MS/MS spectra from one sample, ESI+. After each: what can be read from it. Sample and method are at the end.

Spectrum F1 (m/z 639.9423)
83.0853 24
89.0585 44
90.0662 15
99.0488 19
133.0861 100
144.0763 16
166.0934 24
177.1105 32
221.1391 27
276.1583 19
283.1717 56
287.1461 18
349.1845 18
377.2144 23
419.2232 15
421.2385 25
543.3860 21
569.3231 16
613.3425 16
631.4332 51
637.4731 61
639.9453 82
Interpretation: Small ions: 89.0585 C4H9O2+, 83.0853 C6H11+. Eluted at 482 s.

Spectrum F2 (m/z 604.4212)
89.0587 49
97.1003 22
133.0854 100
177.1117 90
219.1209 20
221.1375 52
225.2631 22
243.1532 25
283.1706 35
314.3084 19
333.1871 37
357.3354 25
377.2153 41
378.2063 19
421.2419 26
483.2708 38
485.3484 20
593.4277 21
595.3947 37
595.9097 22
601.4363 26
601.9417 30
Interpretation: Small ions: 97.1003 C7H13+, 89.0587 C4H9O2+. Eluted at 450 s.

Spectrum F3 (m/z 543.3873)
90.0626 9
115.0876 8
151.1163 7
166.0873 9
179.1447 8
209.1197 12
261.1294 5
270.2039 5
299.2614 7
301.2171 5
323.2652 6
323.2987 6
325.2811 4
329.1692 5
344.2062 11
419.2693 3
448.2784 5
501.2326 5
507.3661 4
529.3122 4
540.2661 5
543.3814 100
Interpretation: Neutral losses: 2 H2O to 507.3661. Small ions: 166.0873 C9H12NO2+, 115.0876 C5H11N2O+. Eluted at 386 s.

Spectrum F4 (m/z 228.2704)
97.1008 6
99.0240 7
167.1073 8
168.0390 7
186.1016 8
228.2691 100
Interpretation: Ion formula probably C15H34N+. A better scan would help confirm this. Eluted at 328 s.

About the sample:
Source: Homo sapiens
MS platform: maXis
Preparation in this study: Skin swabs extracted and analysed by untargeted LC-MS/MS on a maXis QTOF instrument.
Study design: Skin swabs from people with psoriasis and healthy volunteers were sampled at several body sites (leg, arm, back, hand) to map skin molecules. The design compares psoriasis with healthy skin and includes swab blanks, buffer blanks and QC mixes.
Material: skin swab
Clinical group: healthy
Dataset: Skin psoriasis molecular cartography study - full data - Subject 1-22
Tags: Skin, Psoriasis
